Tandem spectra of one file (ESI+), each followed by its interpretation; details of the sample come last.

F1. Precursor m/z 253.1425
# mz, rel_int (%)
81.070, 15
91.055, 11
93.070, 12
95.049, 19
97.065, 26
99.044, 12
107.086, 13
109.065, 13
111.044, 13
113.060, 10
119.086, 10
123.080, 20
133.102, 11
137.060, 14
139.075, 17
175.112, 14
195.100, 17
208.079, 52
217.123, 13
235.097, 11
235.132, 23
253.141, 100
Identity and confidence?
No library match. No confident formula. Neutral losses: H2O to 235.132, C6H10O4 to 107.086. Small ions: 133.102 C10H13+, 107.086 C8H11+, 93.070 C7H9+, 91.055 C7H7+, 81.070 C6H9+. Retention 136 s.

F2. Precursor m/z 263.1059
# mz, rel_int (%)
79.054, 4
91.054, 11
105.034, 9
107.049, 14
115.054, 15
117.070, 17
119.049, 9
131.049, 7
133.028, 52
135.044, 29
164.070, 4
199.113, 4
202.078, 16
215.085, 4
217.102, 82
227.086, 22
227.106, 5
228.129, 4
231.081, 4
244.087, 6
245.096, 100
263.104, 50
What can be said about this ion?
Assigned ions: 245.096 C18H13O+, 217.102 C17H13+, 135.044 C8H7O2+, 133.028 C8H5O2+. Likely formula C18H14O2 ([M+H]+, ion C18H15O2+). Retention 134 s.

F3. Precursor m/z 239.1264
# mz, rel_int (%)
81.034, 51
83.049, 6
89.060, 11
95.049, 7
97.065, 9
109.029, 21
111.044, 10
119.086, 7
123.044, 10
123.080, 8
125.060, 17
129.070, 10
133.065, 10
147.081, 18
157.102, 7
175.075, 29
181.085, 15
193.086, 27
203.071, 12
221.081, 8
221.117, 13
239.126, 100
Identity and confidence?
Likely formula C13H18O4 ([M+H]+, ion C13H19O4+). This scan alone may not settle the call. Retention 124 s.

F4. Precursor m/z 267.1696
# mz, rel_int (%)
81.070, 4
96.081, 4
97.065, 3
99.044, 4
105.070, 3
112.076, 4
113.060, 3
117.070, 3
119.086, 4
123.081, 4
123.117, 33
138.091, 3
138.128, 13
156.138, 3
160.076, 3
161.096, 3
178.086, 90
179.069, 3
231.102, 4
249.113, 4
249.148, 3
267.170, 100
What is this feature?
Best ion formula, uncertain: C12H24N2NaO3+. This spectrum alone may not be enough to confirm it. Retention 136 s.

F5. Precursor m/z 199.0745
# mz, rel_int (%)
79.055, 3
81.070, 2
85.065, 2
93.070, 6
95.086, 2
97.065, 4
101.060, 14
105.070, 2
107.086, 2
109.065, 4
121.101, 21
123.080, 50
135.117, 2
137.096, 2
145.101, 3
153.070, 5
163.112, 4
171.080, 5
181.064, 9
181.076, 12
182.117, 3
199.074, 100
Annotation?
Best ion formula, uncertain: C11H12NaO2+. This ion alone may not settle the call. Retention 121 s.

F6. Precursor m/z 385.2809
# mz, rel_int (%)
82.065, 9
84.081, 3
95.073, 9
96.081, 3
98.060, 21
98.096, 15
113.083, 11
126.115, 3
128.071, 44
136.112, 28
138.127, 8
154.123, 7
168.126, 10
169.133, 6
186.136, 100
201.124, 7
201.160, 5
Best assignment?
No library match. Ranked ion formulas (unconfirmed): C19H37N4O4+ 0.16. Small ions: 138.127 C9H16N+, 136.112 C9H14N+, 98.096 C6H12N+, 82.065 C5H8N+. Retention 139 s.

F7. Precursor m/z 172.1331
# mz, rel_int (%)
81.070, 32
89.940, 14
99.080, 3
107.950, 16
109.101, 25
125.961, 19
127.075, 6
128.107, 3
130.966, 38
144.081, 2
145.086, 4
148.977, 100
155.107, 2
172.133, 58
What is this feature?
Composition C9H18NO2+; not identified further. Retention 119 s.

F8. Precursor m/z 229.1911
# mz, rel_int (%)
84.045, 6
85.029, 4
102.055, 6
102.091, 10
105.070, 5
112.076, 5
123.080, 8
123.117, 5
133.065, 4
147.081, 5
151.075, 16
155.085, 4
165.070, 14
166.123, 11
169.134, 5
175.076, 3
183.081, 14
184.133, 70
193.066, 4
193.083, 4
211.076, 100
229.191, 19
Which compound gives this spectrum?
Best ion formula, uncertain: C12H25N2O2+. Much of the strong signal is not assigned to this ion. Retention 136 s.

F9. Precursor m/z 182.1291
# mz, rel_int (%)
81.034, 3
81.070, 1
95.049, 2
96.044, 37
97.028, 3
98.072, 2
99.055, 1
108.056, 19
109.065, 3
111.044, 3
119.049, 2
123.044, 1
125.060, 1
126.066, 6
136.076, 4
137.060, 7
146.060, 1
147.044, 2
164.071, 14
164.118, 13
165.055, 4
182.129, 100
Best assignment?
Likely formula C9H15N3O ([M+H]+, ion C9H16N3O+). Retention 132 s.

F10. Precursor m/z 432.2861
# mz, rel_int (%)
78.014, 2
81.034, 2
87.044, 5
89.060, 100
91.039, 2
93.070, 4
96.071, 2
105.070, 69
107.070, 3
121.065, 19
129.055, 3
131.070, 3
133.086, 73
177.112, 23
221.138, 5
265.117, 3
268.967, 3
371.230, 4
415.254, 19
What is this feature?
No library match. No confident formula. Small ions: 105.070 C8H9+, 89.060 C4H9O2+. Retention 127 s.

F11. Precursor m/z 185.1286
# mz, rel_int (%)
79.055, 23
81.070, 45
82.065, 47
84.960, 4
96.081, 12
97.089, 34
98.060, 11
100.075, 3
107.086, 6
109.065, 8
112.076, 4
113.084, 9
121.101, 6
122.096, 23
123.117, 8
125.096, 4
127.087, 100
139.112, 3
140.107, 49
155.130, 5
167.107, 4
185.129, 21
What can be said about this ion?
Fragment formulas: 140.107 C8H14NO+, 127.087 C6H11N2O+, 82.065 C5H8N+. Likely formula C9H16N2O2 ([M+H]+, ion C9H17N2O2+). Retention 131 s.

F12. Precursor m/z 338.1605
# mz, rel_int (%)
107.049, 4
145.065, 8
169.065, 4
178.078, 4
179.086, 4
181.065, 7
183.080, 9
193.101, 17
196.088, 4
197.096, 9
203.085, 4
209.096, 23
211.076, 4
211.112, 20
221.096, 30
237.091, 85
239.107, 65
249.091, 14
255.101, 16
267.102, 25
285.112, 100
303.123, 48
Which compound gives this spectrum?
Peaks explained: 285.112 C17H17O4+, 239.107 C16H15O2+, 237.091 C16H13O2+. Likely formula C17H20O6 ([M+NH4]+, ion C17H24NO6+). Retention 134 s.

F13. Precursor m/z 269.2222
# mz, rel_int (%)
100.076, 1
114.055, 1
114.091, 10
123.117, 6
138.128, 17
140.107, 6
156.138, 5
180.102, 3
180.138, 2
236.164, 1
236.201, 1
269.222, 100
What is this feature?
Peaks explained: 140.107 C8H14NO+, 138.128 C9H16N+, 123.117 C9H15+, 114.091 C6H12NO+. Best ion formula, uncertain: C15H29N2O2+. Retention 121 s.
Ranked candidates for C15H28N2O2 [M+H]+: 1-(1-hydroxy-2,2,6,6-tetramethylpiperidin-4-yl)azepan-2-one, CC1(C)CC(N2CCCCCC2=O)CC(C)(C)N1O 0.36 | CC1CCCC(=O)N1C1CC(C)(C)N(O)C(C)(C)C1 0.09 | none of these 0.55

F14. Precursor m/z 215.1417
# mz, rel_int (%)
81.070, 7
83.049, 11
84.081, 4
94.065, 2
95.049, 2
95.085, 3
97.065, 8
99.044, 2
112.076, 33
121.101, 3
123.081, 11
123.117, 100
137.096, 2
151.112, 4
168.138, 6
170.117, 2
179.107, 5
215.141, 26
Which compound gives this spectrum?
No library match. No confident formula. Small ions: 123.117 C9H15+, 81.070 C6H9+. Retention 120 s.

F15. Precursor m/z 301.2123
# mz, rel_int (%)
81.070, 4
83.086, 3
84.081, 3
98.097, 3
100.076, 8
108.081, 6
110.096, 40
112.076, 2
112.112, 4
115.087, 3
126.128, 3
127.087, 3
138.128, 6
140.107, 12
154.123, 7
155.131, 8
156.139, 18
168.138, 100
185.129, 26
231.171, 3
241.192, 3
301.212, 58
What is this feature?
Fragment formulas: 185.129 C9H17N2O2+, 168.138 C10H18NO+, 110.096 C7H12N+. Likely formula C15H28N2O4 ([M+H]+, ion C15H29N2O4+). Retention 124 s.

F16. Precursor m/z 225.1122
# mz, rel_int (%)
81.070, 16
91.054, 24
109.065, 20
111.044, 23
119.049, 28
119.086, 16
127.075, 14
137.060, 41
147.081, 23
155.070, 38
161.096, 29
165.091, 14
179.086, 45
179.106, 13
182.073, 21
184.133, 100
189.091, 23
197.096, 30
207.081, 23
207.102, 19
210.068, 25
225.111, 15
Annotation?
Assigned ions: 155.070 C8H11O3+, 137.060 C8H9O2+. Likely formula C12H16O4 ([M+H]+, ion C12H17O4+). Retention 138 s.

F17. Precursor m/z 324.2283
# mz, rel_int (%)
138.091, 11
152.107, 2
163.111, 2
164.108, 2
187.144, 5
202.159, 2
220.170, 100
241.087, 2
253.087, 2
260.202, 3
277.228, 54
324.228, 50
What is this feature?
Peaks explained: 220.170 C14H22NO+, 138.091 C8H12NO+. Best ion formula, uncertain: C17H30N3O3+. Retention 128 s.

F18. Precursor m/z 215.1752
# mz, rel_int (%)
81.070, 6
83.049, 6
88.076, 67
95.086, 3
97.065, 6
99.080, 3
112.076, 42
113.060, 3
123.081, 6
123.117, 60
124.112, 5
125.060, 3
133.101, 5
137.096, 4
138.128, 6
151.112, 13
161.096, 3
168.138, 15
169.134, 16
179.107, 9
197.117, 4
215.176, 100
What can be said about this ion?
Likely formula C11H22N2O2 ([M+H]+, ion C11H23N2O2+). Retention 123 s.

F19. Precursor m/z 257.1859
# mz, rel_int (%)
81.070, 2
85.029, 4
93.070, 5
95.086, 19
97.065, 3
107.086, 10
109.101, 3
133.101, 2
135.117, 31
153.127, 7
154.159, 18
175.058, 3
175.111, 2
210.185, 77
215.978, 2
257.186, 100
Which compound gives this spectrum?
Fragment formulas: 154.159 C10H20N+, 135.117 C10H15+, 95.086 C7H11+. Best ion formula, uncertain: C13H25N2O3+. Retention 122 s.

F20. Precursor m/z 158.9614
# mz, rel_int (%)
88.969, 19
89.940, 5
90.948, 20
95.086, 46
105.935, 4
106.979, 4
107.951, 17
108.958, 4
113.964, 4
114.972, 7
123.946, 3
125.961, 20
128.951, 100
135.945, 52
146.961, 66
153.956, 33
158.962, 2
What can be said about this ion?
Reads as inorganic or metal-containing ion. Retention 130 s.

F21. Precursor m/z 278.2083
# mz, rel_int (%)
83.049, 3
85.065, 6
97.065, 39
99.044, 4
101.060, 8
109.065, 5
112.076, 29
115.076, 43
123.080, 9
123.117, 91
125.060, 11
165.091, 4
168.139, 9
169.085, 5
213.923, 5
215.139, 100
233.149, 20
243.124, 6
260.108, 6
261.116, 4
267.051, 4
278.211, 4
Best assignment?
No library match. No confident formula. Neutral losses: C2H7N to 233.149. Small ions: 123.117 C9H15+. Retention 121 s.

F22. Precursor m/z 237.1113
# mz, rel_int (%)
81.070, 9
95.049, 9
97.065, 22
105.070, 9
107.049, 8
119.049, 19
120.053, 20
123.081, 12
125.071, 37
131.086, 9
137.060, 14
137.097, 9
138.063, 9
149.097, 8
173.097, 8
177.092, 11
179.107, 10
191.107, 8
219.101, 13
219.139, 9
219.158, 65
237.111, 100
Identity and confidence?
Likely formula C11H18O4 ([M+Na]+, ion C11H18NaO4+). This ion alone may not settle the call. Retention 129 s.

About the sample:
Organism or sample type: Marinobacter
Acquired on: Q Exactive
Study design: Small molecules were examined in the inhibitory zone of Marinobacter cultures. Cultures appear to be grown with and without 3 mM iron, with A and B series replicates, and compared by LC-MS/MS.
Preparation in this study: C18 reversed-phase UHPLC on a Thermo Q Exactive, positive polarity data-dependent MS/MS.
Treatment: iron 3 mM
Study: Bacterial inhibitory zone exp 20190118
Keywords: bacteria
